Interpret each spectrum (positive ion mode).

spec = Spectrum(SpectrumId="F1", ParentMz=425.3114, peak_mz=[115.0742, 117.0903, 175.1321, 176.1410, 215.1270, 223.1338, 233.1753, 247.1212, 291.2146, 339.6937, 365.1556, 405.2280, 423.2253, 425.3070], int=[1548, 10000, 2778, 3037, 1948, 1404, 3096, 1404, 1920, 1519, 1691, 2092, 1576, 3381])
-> [M+H]+ of C21H44O8; best candidate, uncertain: PPG (7), CC(O)COC(C)COC(C)COC(C)COC(C)COC(C)COC(C)CO. tR 4.1 min.
Possible structures for C21H44O8 [M+H]+ (probability): PPG (7), CC(O)COC(C)COC(C)COC(C)COC(C)COC(C)COC(C)CO (60%); CC(O)COCC(C)OCC(C)OCC(C)OCC(C)OCC(C)OCC(C)O (9%); other (31%)
Peaks: 115.0742: C6H11O2+; 117.0903: C6H13O2+; 175.1321: C9H19O3+; 215.1270: C11H19O4+; 233.1753: C12H25O4+; 291.2146: C15H31O5+; 425.3070: precursor

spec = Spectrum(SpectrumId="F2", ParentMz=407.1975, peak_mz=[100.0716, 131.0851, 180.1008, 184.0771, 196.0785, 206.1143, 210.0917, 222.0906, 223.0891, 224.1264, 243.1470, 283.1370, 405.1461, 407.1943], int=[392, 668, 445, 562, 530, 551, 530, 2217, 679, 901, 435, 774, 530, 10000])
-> [M+H]+ of C24H26N2O4; best candidate, uncertain: Carvedilol, COc1ccccc1OCCNCC(O)COc1cccc2[nH]c3ccccc3c12. tR 4.1 min.

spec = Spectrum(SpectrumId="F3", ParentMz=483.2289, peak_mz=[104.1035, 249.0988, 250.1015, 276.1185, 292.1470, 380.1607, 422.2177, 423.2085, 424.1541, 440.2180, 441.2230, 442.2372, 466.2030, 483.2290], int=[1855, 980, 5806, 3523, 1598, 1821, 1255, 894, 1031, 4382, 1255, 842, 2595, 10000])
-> [M+H]+ of C27H31FN2O5; best candidate, uncertain: CC(C)c1c(C(N)=O)c(-c2ccccc2)c(-c2ccc(F)cc2)n1CCC(O)CC(O)CC(=O)O. This scan alone may not settle the call. tR 4.1 min.
Possible structures (probability): CC(C)c1c(C(N)=O)c(-c2ccccc2)c(-c2ccc(F)cc2)n1CCC(O)CC(O)CC(=O)O as [M+H]+ (65%); CC(C)n1c(CCC(O)CC(O)CC(=O)O)c(-c2ccc(F)cc2)c(-c2ccccc2)c1C(N)=O as [M+H]+ (3%); CC(C)c1c(C(=O)O)c(-c2ccccc2)c(-c2ccc(F)cc2)n1CCC1CC(O)CC(=O)O1 as [M+NH4]+ (3%); other (29%)
Peaks: 250.1015: C17H13FN+; 276.1185: C19H15FN+; 292.1470: C20H19FN+; 380.1607: C23H24O5+•; 423.2085: C25H28FN2O3+; 424.1541: C24H23FNO5+; 466.2030: C27H29FNO5+; 483.2290: precursor

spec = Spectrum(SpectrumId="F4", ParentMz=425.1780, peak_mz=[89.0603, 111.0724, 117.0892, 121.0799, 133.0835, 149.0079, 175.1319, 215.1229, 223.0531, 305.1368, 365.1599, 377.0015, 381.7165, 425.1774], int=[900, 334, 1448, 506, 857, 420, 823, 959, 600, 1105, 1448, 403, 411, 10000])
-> Best ion formula, uncertain: C19H30NaO9+. tR 4.1 min.

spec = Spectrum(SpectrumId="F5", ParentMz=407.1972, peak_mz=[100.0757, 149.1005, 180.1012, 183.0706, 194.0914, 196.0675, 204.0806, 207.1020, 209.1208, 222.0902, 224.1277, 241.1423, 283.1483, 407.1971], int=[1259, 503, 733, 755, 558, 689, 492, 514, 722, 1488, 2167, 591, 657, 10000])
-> [M+H]+ of C24H26N2O4; best candidate, uncertain: Carvedilol, COc1ccccc1OCCNCC(O)COc1cccc2[nH]c3ccccc3c12. tR 4.1 min.
Possible structures for C24H26N2O4 [M+H]+ (probability): Carvedilol, COc1ccccc1OCCNCC(O)COc1cccc2[nH]c3ccccc3c12 (58%); COc1ccccc1OCCNCC(O)COc1ccc2c(c1)[nH]c1ccccc12 (8%); COc1ccccc1OCCNCC(O)COc1ccc2[nH]c3ccccc3c2c1 (5%); COc1ccccc1OCC(O)CNCCOc1cccc2[nH]c3ccccc3c12 (4%); COc1ccccc1OCCNCC(O)COc1cccc2c1[nH]c1ccccc12 (3%); other (22%)
Peaks: 100.0757: C5H10NO+; 180.1012: C10H14NO2+; 204.0806: C15H10N+; 207.1020: C12H15O3+; 222.0902: C15H12NO+; 224.1277: C12H18NO3+; 241.1423: C13H21O4+; 283.1483: C22H19+; 407.1971: precursor

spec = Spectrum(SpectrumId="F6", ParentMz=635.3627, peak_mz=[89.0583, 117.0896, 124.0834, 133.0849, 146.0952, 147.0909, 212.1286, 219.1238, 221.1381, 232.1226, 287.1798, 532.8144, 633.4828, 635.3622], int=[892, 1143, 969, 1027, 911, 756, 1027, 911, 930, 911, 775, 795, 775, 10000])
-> Best ion formula, uncertain: C29H56NaO13+. This ion alone may not settle the call. tR 4.2 min.

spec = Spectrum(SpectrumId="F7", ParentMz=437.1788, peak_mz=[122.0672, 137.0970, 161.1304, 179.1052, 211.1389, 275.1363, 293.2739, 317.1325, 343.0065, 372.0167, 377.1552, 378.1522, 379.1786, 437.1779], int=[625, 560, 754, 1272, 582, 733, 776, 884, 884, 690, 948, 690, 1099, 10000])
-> Best ion formula, uncertain: C20H30NaO9+. This scan alone may not settle the call. tR 4.2 min.

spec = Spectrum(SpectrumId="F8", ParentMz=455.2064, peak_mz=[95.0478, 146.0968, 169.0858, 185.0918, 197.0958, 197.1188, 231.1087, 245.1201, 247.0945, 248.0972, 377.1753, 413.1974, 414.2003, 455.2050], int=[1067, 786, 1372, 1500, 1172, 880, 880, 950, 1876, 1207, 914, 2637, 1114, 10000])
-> Best ion formula, uncertain: C26H31O7+. This scan alone may not settle the call. tR 4.2 min.

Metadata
Source: Homo sapiens
Instrument: maXis
Study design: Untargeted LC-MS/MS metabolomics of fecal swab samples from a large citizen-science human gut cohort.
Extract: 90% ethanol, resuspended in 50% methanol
Clinical group: unhealthy (not otherwise specified)
Material: feces
Title: AmericanGut3K dataset
MassIVE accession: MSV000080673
